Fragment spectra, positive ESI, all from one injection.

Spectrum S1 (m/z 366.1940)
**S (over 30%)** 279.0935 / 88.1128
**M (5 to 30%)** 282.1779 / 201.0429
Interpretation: Tentative formulas, best first: C25H24N3+ (score 0.09, explains 55%). Fragments with one fitting formula: 88.1128 C5H14N+. Elutes at 8.1 min.

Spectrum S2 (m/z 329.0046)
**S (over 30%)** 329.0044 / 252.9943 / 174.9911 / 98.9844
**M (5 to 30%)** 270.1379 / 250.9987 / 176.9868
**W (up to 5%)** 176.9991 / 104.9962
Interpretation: Tentative formulas, best first: C9H12N2NaO6P2+ (score 0.12, explains 80%). Elutes at 5.0 min.

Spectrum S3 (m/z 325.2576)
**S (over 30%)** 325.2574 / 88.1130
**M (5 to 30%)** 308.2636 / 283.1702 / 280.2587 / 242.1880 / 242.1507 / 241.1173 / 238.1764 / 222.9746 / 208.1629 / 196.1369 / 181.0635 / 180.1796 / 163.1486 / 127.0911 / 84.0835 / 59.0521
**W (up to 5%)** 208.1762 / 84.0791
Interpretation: Fragments with one fitting formula: 163.1486 C12H19+, 88.1130 C5H14N+. Elutes at 5.6 min.

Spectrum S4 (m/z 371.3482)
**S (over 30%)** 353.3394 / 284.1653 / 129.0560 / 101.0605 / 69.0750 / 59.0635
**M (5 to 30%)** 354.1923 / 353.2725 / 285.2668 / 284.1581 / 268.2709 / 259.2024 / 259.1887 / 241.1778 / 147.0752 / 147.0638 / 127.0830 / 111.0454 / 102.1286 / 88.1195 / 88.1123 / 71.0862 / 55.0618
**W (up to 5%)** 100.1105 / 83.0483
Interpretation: Precursor loses H2O to 353.3394. Fragments with one fitting formula: 102.1286 C6H16N+, 101.0605 C5H9O2+, 88.1123 C5H14N+, 71.0862 C5H11+. Elutes at 5.1 min.

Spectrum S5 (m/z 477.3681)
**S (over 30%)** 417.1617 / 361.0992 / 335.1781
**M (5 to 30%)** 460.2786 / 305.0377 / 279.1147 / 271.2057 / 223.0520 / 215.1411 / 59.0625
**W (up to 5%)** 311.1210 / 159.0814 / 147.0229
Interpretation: Tentative composition C28H49N2O4+. This ion alone may not settle the call. Much of the strong signal is not assigned to this ion. Elutes at 4.9 min.

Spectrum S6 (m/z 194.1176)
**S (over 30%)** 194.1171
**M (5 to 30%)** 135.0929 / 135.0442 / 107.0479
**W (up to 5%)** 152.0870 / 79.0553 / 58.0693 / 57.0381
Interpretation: Tentative composition C11H16NO2+. This spectrum alone may not be enough to confirm it. Elutes at 5.3 min.

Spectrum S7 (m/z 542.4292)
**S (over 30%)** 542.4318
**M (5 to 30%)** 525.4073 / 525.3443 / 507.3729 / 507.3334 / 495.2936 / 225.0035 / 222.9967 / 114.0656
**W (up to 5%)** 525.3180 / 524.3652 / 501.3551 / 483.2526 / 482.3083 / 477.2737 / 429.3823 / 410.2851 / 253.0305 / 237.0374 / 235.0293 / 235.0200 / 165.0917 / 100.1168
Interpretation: Precursor loses NH3 to 525.4073. Fragments with one fitting formula: 114.0656 C4H8N3O+. Elutes at 5.4 min.

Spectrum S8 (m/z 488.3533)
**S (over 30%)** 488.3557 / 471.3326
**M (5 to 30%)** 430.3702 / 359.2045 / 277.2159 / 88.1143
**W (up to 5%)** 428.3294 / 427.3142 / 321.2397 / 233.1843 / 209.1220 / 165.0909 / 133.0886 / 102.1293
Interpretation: Tentative formulas, best first: C30H50NO2S+ (score 0.60, explains 53%). Top candidate: [M+H]+ of C30H49NO2S. Under C30H50NO2S+: main product ions: 471.3326 C30H47O2S+, 430.3702 C28H48NO2+, 359.2045 C22H31O2S+, 277.2159 C18H29O2+, 165.0909 C10H13O2+. Elutes at 9.0 min.

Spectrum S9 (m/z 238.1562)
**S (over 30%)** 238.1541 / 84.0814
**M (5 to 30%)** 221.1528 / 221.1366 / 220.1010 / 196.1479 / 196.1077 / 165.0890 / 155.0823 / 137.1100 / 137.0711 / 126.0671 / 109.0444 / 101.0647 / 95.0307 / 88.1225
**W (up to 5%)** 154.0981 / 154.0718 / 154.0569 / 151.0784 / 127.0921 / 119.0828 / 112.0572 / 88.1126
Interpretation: Precursor loses C2H2O to 196.1479. Fragments with one fitting formula: 88.1126 C5H14N+, 84.0814 C5H10N+. Elutes at 7.8 min.

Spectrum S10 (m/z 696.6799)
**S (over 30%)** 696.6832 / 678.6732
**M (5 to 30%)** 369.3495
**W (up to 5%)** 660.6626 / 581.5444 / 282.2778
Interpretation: Tentatively the lipid Cer 44:0;O3 (C44H89NO4, [M+H]+). Elutes at 9.0 min.
Peak formulas, by exact mass: 282.2778 = C18H36NO+ | 660.6626 = C44H86NO2+ | 678.6732 = C44H88NO3+ | 696.6832 = C44H90NO4+ precursor

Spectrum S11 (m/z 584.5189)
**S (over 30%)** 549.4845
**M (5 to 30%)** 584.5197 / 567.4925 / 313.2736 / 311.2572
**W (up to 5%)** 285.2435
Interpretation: Composition C35H70NO5+; not identified further. Elutes at 7.5 min.

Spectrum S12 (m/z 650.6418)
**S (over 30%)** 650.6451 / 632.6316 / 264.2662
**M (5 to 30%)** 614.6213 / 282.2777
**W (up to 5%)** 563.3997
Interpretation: Tentatively the lipid Cer 42:1;O2 (C42H83NO3, [M+H]+). Elutes at 8.3 min.
Peak formulas, by exact mass: 282.2777 = C18H36NO+ | 614.6213 = C42H80NO+ | 632.6316 = C42H82NO2+ | 650.6451 = C42H84NO3+ precursor

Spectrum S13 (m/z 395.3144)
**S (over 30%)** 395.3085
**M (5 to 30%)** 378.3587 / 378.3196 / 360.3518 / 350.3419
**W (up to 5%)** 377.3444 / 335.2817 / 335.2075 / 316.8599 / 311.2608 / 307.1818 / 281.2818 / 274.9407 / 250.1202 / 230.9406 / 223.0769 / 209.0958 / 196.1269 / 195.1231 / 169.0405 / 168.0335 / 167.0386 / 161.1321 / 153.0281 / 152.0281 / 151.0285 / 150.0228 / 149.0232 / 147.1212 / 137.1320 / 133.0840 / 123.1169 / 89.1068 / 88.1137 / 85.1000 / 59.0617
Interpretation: Fragments with one fitting formula: 137.1320 C10H17+, 123.1169 C9H15+, 89.1068 C4H13N2+. Elutes at 4.1 min.

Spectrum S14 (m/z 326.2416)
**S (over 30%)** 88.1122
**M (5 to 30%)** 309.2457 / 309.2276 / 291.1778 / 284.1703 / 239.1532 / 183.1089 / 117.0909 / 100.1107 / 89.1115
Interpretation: Tentative formulas, best first: C17H32N3O3+ (score 0.11, explains 41%). Fragments with one fitting formula: 88.1122 C5H14N+. Elutes at 5.3 min.

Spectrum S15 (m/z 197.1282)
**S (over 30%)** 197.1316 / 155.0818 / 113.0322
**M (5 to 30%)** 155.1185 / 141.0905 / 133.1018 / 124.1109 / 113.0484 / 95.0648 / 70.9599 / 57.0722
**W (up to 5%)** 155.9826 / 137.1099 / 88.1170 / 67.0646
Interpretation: Precursor loses C2H2O to 155.1185, C3H6 to 155.0818. Fragments with one fitting formula: 155.1185 C8H15N2O+. Elutes at 8.8 min.

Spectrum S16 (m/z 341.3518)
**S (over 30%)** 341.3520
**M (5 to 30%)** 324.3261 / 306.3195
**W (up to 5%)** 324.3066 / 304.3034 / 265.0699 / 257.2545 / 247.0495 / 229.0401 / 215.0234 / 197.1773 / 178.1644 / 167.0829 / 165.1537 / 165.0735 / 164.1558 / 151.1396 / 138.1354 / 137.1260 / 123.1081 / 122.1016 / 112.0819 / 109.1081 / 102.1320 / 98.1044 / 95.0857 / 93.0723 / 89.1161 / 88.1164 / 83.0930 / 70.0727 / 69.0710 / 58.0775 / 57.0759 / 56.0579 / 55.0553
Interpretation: Tentative composition C21H45N2O+. Elutes at 4.5 min.

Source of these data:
Species: Rattus norvegicus
Time: 106 week of age
Sex: Female
Treatment: untrained control
Material: plasma
Method: RP LC-QTOF
Strain: high responder to training (HRT)
Title: Metabolomics Workbench ST000759 - GNPS - Age and exercise effect on metabolomics in rats
Tags: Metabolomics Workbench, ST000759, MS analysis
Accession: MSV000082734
